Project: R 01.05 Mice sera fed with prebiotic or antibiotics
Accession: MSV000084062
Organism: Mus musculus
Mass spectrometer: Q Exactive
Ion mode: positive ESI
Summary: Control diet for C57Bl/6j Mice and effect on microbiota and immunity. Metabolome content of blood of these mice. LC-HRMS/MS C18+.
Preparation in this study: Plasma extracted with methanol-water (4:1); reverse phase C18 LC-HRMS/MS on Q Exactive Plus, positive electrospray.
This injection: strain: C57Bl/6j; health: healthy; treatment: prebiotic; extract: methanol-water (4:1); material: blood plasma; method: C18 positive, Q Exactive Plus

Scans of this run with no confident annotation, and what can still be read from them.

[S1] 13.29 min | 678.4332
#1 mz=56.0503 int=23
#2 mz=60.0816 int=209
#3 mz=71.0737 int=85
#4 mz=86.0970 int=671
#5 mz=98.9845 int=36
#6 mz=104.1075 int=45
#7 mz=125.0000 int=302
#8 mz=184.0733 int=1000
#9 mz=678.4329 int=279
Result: Ranked ion formulas (unconfirmed): C34H65NO10P+ (81% of fragment height). Top candidate: [M+H]+ of C34H64NO10P. Under C34H65NO10P+: fragment formulas: 184.0733 C5H15NO4P+, 125.0000 C2H6O4P+, 104.1075 C5H14NO+, 86.0970 C5H12N+, 60.0816 C3H10N+. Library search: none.

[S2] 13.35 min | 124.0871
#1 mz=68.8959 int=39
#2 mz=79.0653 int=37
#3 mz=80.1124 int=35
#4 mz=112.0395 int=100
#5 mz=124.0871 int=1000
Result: Ion formula probably C6H10N3+.

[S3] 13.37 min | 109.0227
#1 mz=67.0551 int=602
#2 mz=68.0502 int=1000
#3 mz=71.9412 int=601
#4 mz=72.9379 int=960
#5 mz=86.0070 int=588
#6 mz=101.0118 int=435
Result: Likely inorganic or metal-containing ion. A better scan would help confirm this. Estimated probability 0.78.

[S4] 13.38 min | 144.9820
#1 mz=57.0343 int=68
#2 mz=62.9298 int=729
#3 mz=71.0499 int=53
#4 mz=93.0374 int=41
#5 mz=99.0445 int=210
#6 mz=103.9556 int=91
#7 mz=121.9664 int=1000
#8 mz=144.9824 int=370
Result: Likely inorganic or metal-containing ion. Estimated probability 0.80.

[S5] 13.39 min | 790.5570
#1 mz=60.0816 int=194 = C3H10N+
#2 mz=71.0737 int=55
#3 mz=86.0970 int=578 = C5H12N+
#4 mz=87.1003 int=27
#5 mz=98.9845 int=33
#6 mz=104.1075 int=48 = C5H14NO+
#7 mz=125.0000 int=251 = C2H6O4P+
#8 mz=184.0734 int=1000 = C5H15NO4P+
#9 mz=185.0769 int=56
#10 mz=186.0780 int=33
#11 mz=772.5425 int=22
#12 mz=790.5546 int=77 = precursor
Result: A weak lead: PC 34:2;O2, C42H80NO10P, [M+H]+. Estimated probability 0.64.

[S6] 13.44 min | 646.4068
#1 mz=56.0502 int=23
#2 mz=60.0816 int=164 = C3H10N+
#3 mz=71.0737 int=65
#4 mz=86.0970 int=552 = C5H12N+
#5 mz=98.9848 int=33
#6 mz=104.1075 int=46 = C5H14NO+
#7 mz=125.0000 int=260 = C2H6O4P+
#8 mz=184.0733 int=1000 = C5H15NO4P+
#9 mz=646.4067 int=311 = precursor
Result: Ion formula probably C33H61NO9P+.

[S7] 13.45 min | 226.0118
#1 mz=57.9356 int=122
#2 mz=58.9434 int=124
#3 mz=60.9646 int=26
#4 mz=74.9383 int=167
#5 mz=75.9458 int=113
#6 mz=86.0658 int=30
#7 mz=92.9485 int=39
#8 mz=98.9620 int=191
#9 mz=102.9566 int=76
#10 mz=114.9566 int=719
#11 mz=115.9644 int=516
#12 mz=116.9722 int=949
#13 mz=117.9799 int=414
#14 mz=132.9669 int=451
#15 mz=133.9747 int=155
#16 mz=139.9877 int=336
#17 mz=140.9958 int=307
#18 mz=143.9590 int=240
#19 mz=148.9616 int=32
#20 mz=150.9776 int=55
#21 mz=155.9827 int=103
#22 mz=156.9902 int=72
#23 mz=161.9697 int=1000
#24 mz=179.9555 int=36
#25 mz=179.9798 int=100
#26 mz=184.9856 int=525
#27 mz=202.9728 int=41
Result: Likely inorganic or metal-containing ion. Estimated probability 0.80.

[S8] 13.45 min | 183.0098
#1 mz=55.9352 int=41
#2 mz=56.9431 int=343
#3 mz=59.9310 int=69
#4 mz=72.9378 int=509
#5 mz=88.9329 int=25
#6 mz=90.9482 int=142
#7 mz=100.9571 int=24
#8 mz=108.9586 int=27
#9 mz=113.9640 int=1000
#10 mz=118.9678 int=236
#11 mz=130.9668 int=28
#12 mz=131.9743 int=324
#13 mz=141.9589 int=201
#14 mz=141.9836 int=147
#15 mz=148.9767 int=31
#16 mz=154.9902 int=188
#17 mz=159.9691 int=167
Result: Likely inorganic or metal-containing ion. Estimated probability 0.80.

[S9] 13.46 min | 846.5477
#1 mz=58.0659 int=25
#2 mz=60.0816 int=191 = C3H10N+
#3 mz=71.0736 int=71
#4 mz=86.0970 int=615 = C5H12N+
#5 mz=98.9848 int=36
#6 mz=104.1074 int=52 = C5H14NO+
#7 mz=125.0000 int=260 = C2H6O4P+
#8 mz=184.0733 int=1000 = C5H15NO4P+
#9 mz=846.5519 int=59 = precursor
Result: A weak lead: PC 36:4;O4, C44H80NO12P, [M+H]+. Estimated probability 0.51.

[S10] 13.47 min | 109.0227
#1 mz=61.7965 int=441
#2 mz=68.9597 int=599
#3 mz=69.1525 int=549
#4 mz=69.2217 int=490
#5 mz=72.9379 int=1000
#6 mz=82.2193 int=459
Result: Likely inorganic or metal-containing ion. A better scan would help confirm this. Estimated probability 0.78.

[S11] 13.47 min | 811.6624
#1 mz=60.0816 int=199 = C3H10N+
#2 mz=71.0737 int=73
#3 mz=86.0970 int=630 = C5H12N+
#4 mz=87.1003 int=63
#5 mz=98.9845 int=42 = H4O4P+
#6 mz=104.1075 int=39
#7 mz=125.0000 int=335 = C2H6O4P+
#8 mz=184.0733 int=1000 = C5H15NO4P+
#9 mz=185.0770 int=105
Result: Likely the lipid SM 42:3;O2 (C47H91N2O6P, [M+H]+). Estimated probability 0.78.

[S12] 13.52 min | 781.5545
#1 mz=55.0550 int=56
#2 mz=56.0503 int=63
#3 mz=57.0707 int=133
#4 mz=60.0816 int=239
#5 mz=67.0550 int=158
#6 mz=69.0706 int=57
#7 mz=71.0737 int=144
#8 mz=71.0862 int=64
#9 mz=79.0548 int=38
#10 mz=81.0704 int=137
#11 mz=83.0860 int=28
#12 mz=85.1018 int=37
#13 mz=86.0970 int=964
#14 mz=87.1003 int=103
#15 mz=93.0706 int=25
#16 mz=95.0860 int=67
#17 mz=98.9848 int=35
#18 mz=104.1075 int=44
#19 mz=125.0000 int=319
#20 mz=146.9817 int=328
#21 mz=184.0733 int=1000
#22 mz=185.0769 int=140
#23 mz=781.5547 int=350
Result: Ion formula probably C42H80NNaO8P+. The selected precursor is its M+1 isotope peak. Estimated probability 0.84.

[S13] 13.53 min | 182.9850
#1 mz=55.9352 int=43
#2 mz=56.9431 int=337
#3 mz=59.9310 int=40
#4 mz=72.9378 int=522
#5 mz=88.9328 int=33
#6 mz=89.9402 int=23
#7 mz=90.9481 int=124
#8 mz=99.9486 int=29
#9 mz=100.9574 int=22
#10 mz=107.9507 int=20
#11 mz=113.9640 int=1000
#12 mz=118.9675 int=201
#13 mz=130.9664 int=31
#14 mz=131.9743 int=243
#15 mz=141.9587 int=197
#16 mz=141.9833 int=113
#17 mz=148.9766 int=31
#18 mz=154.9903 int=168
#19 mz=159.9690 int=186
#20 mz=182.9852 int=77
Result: Likely inorganic or metal-containing ion. Estimated probability 0.80.

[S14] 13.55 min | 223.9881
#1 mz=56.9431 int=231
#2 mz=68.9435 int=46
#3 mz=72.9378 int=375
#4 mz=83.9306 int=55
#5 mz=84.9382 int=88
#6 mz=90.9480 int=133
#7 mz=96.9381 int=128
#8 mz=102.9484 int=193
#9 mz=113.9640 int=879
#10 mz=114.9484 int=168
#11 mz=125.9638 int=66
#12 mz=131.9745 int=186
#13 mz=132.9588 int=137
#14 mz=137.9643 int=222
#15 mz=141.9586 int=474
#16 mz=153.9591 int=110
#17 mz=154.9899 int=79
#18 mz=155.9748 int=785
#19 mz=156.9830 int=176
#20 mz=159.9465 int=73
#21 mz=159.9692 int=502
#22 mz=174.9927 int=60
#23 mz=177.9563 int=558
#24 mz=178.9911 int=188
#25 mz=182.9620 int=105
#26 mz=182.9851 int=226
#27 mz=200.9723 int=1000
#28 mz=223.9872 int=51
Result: Likely inorganic or metal-containing ion. Estimated probability 0.80.

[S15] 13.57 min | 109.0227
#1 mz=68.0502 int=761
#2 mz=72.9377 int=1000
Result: Likely inorganic or metal-containing ion. A better scan would help confirm this. Estimated probability 0.78.

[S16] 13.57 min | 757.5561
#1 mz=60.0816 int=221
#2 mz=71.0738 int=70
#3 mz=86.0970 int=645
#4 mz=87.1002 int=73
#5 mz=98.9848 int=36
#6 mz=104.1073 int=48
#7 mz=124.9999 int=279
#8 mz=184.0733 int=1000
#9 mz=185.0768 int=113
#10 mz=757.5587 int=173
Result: [M+H]+ of PC 34:3, C42H78NO8P. The selected precursor is its M+1 isotope peak. Estimated probability 0.92.

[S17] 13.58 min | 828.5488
#1 mz=55.0551 int=53 = C4H7+
#2 mz=56.0504 int=53 = C3H6N+
#3 mz=57.0707 int=131 = C4H9+
#4 mz=58.0660 int=20
#5 mz=60.0816 int=183 = C3H10N+
#6 mz=67.0550 int=91 = C5H7+
#7 mz=69.0706 int=37
#8 mz=71.0737 int=150
#9 mz=71.0862 int=49 = C5H11+
#10 mz=79.0548 int=66 = C6H7+
#11 mz=81.0704 int=78 = C6H9+
#12 mz=83.0862 int=29
#13 mz=85.1019 int=33
#14 mz=86.0970 int=1000 = C5H12N+
#15 mz=91.0548 int=91 = C7H7+
#16 mz=93.0705 int=45 = C7H9+
#17 mz=95.0860 int=60 = C7H11+
#18 mz=98.9847 int=48
#19 mz=104.1076 int=59 = C5H14NO+
#20 mz=105.0705 int=38
#21 mz=109.1016 int=25
#22 mz=117.0698 int=26
#23 mz=124.9999 int=239
#24 mz=131.0858 int=24
#25 mz=146.9816 int=300 = C2H5NaO4P+
#26 mz=184.0732 int=948
#27 mz=828.5449 int=212 = precursor
Result: Ion formula probably C46H80NNaO8P+. Estimated probability 0.85.

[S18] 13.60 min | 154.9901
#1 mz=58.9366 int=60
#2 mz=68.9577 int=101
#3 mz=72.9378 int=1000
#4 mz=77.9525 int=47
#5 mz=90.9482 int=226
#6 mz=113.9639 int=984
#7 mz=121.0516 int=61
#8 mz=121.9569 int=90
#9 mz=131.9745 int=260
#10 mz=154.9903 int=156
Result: Likely inorganic or metal-containing ion. Estimated probability 0.80.

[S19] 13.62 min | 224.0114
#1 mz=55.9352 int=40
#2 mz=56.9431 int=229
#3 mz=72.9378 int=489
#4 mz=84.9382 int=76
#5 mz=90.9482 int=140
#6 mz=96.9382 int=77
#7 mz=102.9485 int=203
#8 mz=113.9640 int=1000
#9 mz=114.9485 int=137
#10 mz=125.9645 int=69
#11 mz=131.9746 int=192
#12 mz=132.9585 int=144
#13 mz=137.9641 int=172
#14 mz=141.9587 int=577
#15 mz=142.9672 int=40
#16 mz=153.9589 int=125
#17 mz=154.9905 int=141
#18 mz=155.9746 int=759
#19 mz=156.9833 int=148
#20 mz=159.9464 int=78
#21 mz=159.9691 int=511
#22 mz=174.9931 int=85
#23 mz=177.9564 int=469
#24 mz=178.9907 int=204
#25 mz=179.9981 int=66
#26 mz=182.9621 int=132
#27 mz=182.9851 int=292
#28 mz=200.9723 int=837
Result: Likely inorganic or metal-containing ion. Estimated probability 0.80.
